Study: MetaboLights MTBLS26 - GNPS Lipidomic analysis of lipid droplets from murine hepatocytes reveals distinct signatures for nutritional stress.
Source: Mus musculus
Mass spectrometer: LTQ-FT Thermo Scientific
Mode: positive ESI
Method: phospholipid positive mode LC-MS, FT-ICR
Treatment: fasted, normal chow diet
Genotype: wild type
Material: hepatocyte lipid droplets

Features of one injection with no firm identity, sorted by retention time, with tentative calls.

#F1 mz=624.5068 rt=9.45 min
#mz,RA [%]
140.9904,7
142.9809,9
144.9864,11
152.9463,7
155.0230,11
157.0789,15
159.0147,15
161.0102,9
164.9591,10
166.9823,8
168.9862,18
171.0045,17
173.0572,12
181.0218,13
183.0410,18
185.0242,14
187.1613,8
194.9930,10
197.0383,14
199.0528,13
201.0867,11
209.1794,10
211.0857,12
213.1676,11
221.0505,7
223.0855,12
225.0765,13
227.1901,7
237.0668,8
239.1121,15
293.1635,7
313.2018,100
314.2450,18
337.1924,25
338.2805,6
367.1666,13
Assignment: Best ion formula, uncertain: C41H67O4+. What was isolated is the M+1 isotope of that ion.

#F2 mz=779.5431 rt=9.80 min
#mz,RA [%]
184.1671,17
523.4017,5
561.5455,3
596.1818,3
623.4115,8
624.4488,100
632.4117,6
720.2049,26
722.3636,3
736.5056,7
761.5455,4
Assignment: Best ion formula, uncertain: C44H77NO8P+. What was isolated is the M+1 isotope of that ion.

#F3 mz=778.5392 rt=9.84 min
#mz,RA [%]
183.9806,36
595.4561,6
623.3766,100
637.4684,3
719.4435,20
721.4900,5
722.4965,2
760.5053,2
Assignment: Best ion formula, uncertain: C44H77NO8P+. A better scan would help confirm this.
Peak formulas, by exact mass: 623.3766: C34H56O8P+

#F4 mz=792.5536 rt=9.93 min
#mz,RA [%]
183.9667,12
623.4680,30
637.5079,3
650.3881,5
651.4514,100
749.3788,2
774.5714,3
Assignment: Best ion formula, uncertain: C45H79NO8P+. A better scan would help confirm this. Some main peaks are unassigned, so the spectrum may be mixed.

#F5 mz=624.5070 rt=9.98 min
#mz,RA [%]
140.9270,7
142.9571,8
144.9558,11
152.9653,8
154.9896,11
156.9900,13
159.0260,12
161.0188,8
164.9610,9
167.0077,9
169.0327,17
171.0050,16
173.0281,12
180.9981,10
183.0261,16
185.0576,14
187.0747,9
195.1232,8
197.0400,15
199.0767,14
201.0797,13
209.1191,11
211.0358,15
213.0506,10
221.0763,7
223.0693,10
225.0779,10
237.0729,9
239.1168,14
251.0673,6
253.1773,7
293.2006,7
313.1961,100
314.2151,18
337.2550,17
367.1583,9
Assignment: Best ion formula, uncertain: C41H67O4+. What was isolated is the M+1 isotope of that ion.

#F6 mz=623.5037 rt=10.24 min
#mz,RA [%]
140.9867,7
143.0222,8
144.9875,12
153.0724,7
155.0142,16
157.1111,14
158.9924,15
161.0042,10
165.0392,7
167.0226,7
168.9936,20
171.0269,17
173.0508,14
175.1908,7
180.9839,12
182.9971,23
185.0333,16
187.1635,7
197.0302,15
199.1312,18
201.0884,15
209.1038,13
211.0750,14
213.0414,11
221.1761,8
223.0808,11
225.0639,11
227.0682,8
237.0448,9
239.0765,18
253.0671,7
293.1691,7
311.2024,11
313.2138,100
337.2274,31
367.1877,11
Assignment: Best ion formula, uncertain: C41H67O4+. A better scan would help confirm this. Some main peaks are unassigned, so the spectrum may be mixed.

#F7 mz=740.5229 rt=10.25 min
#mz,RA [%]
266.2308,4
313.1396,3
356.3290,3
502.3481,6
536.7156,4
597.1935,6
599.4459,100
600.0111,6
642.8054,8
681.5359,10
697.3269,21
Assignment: Best ion formula, uncertain: C41H75NO8P+.

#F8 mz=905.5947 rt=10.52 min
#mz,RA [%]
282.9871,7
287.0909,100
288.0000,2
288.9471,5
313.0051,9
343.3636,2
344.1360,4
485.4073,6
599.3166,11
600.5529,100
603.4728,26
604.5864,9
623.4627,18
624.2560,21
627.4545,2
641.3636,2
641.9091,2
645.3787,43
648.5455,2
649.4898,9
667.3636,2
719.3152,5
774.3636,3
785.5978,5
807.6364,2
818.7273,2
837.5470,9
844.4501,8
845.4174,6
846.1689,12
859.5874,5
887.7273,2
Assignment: Best ion formula, uncertain: C47H87NO13P+. What was isolated is the M+1 isotope of that ion.

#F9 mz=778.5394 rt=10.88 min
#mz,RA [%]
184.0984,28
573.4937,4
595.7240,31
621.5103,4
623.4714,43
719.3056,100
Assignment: Best ion formula, uncertain: C44H77NO8P+. A better scan would help confirm this. Some main peaks are unassigned, so the spectrum may be mixed.

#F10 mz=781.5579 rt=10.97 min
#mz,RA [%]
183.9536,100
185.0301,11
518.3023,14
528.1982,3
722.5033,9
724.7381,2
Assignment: Best ion formula, uncertain: C44H79NO8P+. What was isolated is the M+1 isotope of that ion.

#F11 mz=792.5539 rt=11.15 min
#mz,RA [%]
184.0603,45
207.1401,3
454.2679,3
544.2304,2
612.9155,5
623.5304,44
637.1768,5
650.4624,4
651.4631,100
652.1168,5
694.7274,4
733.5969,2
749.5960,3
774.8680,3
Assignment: Best ion formula, uncertain: C45H79NO8P+. A better scan would help confirm this.
Peak formulas, by exact mass: 184.0603: C8H10NO4+

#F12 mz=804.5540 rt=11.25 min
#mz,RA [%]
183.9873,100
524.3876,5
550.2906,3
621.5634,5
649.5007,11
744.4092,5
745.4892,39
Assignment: Best ion formula, uncertain: C46H79NO8P+. A better scan would help confirm this.

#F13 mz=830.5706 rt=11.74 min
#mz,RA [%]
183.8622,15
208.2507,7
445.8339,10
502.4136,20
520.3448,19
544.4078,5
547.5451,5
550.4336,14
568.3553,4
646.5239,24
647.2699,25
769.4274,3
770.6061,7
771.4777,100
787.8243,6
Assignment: Best ion formula, uncertain: C48H81NO8P+. A better scan would help confirm this.

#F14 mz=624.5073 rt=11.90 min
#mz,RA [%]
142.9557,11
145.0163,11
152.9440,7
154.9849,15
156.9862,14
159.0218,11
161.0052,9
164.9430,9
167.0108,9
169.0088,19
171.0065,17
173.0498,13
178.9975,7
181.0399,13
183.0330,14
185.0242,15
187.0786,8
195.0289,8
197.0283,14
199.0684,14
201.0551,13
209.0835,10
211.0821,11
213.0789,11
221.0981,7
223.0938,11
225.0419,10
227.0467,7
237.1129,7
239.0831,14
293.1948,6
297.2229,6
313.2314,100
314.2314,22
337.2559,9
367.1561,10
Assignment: Best ion formula, uncertain: C41H67O4+. What was isolated is the M+1 isotope of that ion.

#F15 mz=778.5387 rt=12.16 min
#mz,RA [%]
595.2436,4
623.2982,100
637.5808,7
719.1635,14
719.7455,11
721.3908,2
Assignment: Best ion formula, uncertain: C44H77NO8P+. Some main peaks are unassigned, so the spectrum may be mixed.
